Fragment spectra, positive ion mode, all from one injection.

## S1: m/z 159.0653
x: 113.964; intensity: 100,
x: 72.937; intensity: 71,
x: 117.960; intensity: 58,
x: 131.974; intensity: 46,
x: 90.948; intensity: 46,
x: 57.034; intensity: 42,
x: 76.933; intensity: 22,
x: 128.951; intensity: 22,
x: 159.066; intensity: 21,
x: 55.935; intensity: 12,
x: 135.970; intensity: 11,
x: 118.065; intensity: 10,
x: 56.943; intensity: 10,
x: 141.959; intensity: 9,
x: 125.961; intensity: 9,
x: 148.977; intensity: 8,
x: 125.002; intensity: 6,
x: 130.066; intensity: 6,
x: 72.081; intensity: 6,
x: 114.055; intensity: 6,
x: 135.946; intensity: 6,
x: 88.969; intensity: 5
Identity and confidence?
Ion formula probably C7H11O4+. This scan alone may not settle the call. Some main peaks are unassigned, so the spectrum may be mixed. Eluted at 2.4 min.

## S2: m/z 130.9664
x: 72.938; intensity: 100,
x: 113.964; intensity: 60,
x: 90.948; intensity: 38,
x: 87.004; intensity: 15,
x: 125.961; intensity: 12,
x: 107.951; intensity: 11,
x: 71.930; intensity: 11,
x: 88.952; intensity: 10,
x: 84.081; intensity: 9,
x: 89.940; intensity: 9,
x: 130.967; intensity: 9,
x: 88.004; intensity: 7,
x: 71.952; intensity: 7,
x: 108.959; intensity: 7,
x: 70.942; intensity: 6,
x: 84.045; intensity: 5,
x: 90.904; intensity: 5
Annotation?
Reads as inorganic or metal-containing ion. Eluted at 2.4 min.

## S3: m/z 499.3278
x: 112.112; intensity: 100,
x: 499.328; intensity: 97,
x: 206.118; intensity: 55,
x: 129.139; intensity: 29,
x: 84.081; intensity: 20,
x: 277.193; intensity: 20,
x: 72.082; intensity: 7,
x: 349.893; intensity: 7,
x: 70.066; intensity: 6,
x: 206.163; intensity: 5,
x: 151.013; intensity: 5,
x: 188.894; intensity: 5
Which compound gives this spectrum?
Tentatively O=C(CCc1ccccc1O)NCCCNCCCCNCCCNC(=O)CCc1ccccc1O or a related isomer (C28H42N4O4, [M+H]+). Class: Phenols. Eluted at 2.5 min.
Possible structures for C28H42N4O4 [M+H]+ (probability): O=C(CCc1ccccc1O)NCCCNCCCCNCCCNC(=O)CCc1ccccc1O (0.17); NCCCNCCCCN(CCCNC(=O)CCc1ccc(O)cc1)C(=O)CCc1ccc(O)cc1 (in silico) (0.07); O=C(CCc1ccc(O)cc1)NCCCNCCCCNCCCNC(=O)CCc1ccc(O)cc1 (0.04); other (0.72)
Peak assignments: 70.066: C4H8N+; 72.082: C4H10N+; 84.081: C5H10N+; 112.112: C7H14N+; 129.139: C7H17N2+; 206.118: C12H16NO2+; 277.193: C16H25N2O2+; 499.328: C28H43N4O4+ precursor

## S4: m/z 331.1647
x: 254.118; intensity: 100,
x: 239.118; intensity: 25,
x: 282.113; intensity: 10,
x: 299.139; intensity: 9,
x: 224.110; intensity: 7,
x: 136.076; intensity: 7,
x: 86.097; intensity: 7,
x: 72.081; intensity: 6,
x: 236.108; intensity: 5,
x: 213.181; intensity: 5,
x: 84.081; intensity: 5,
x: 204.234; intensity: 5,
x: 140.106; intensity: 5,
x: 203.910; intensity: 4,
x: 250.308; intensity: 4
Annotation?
Ion formula probably C18H23N2O4+. Eluted at 2.4 min.
Peak assignments: 72.081: C4H10N+; 84.081: C5H10N+; 86.097: C5H12N+; 136.076: C8H10NO+; 236.108: C16H14NO+ (C2H9NO3 lost); 239.118: C15H15N2O+ (C3H8O3 lost); 254.118: C16H16NO2+ (C2H7NO2 lost); 282.113: C17H16NO3+ (CH7NO lost); 299.139: C17H19N2O3+ (CH4O lost)

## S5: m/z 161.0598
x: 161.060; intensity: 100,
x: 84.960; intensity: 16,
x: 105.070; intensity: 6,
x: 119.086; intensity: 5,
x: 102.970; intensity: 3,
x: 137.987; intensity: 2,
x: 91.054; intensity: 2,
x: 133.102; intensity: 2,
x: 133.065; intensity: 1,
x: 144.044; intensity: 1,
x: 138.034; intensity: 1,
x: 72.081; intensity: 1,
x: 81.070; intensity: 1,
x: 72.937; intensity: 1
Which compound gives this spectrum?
Ion formula probably C10H9O2+. Eluted at 2.4 min.

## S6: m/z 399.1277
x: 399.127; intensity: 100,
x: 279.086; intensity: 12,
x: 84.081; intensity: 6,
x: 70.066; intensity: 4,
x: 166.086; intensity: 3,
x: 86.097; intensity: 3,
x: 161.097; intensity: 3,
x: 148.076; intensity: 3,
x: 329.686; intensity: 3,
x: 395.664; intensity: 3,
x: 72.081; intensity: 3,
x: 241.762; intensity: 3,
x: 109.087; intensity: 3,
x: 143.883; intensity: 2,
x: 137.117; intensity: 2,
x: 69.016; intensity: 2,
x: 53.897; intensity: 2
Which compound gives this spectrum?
[M+Na]+ of C17H20N4O6, probably Riboflavin, Cc1cc2nc3c(=O)[nH]c(=O)nc-3n(CC(O)C(O)C(O)CO)c2cc1C. This scan alone may not settle the call. Eluted at 2.5 min.
Possible structures for C17H20N4O6 [M+Na]+ (probability): Riboflavin, Cc1cc2nc3c(=O)[nH]c(=O)nc-3n(CC(O)C(O)C(O)CO)c2cc1C (0.80); other (0.20)
Peak assignments: 70.066: C4H8N+; 72.081: C4H10N+; 84.081: C5H10N+; 86.097: C5H12N+; 148.076: C9H10NO+; 161.097: C11H13O+; 166.086: C9H12NO2+; 399.127: C17H20N4NaO6+ precursor

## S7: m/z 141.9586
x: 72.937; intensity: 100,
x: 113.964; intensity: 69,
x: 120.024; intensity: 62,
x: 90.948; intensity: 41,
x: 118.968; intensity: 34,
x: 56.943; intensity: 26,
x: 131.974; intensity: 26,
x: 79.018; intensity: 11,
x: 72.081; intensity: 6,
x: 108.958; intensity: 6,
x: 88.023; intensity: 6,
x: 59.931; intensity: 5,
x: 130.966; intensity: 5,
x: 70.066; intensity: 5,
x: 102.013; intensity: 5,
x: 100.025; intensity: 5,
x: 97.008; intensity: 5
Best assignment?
Reads as inorganic or metal-containing ion. Eluted at 2.4 min.

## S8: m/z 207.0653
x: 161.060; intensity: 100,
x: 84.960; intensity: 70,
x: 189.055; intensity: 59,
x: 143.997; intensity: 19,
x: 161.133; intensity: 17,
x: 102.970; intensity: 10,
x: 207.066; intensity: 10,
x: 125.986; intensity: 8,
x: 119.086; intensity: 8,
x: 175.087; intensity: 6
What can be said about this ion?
Likely formula C11H10O4 ([M+H]+, ion C11H11O4+). Eluted at 2.4 min.
Peak assignments: 119.086: C9H11+ (C2O4 lost); 161.060: C10H9O2+ (CH2O2 lost); 189.055: C11H9O3+ (H2O lost); 207.066: C11H11O4+ precursor

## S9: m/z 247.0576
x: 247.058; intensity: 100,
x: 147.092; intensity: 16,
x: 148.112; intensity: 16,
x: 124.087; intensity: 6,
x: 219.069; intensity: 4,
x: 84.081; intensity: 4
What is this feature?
Small ions: 84.081 C5H10N+. Possible markers: 84.081 (lysine or pipecolate immonium). Formula: undetermined. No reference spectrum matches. Eluted at 2.4 min.

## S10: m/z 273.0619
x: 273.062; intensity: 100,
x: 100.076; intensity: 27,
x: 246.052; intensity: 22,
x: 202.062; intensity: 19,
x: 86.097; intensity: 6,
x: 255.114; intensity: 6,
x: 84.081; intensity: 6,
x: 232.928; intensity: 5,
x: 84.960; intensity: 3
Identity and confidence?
Ion formula probably C12H9N4O4+. This scan alone may not settle the call. Eluted at 2.5 min.

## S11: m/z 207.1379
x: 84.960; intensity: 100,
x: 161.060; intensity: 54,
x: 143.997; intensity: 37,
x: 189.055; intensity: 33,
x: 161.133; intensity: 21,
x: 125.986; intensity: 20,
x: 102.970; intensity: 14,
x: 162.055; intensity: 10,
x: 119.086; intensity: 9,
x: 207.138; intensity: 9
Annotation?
The ion is C13H19O2+. Some main peaks are unassigned, so the spectrum may be mixed. Eluted at 2.4 min.

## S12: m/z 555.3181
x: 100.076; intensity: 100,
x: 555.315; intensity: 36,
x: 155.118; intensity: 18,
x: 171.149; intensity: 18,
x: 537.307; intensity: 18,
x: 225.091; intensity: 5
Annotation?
Ion formula probably C30H43N4O6+. This scan alone may not settle the call. Eluted at 2.5 min.
Peak assignments: 100.076: C5H10NO+; 155.118: C8H15N2O+; 171.149: C9H19N2O+; 225.091: C15H13O2+; 537.307: C30H41N4O5+ (H2O lost); 555.315: C30H43N4O6+ precursor

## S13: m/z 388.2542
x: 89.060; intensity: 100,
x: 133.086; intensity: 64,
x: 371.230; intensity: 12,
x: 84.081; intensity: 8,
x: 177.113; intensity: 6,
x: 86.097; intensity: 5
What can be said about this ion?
[M+NH4]+ of C16H34O9, probably Octaethylene glycol, OCCOCCOCCOCCOCCOCCOCCOCCO. Class: Organooxygen compounds. Eluted at 2.5 min.
Possible structures for C16H34O9 [M+NH4]+ (probability): Octaethylene glycol, OCCOCCOCCOCCOCCOCCOCCOCCO (0.90); other (0.10)
Peak assignments: 89.060: C4H9O2+ (piece *CCOCCO); 133.086: C6H13O3+ (piece *CCOCCOCCO); 177.113: C8H17O4+ (piece *CCOCCOCCOCCO); 371.230: C16H35O9+ (NH3 lost)

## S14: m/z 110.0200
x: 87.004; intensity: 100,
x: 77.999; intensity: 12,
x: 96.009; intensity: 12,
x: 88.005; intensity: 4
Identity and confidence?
Reads as magnesium adduct ion (MgC2H4N3O+). This scan alone may not settle the call. Eluted at 2.4 min.

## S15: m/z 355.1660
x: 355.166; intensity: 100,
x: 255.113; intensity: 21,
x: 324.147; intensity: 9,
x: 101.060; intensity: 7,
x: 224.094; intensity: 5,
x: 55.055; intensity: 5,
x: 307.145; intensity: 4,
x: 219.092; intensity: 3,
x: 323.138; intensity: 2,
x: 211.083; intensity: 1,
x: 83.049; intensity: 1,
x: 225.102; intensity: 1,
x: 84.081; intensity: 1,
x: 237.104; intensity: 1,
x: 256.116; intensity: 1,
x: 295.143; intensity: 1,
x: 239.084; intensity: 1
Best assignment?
Small ions: 101.060 C5H9O2+, 84.081 C5H10N+, 83.049 C5H7O+, 55.055 C4H7+. Tentative formulas, best first: C20H23N2O4+ 0.38. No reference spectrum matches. Eluted at 2.4 min.

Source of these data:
Source: Rattus norvegicus
MS platform: Q Exactive
Preparation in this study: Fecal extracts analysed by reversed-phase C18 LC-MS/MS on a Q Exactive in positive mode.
Treatment: control diet
Material: feces
Study: ONR Primary - Rat - fecal
Tags: ONR, Stool, metabolomics, sleep, GNPS
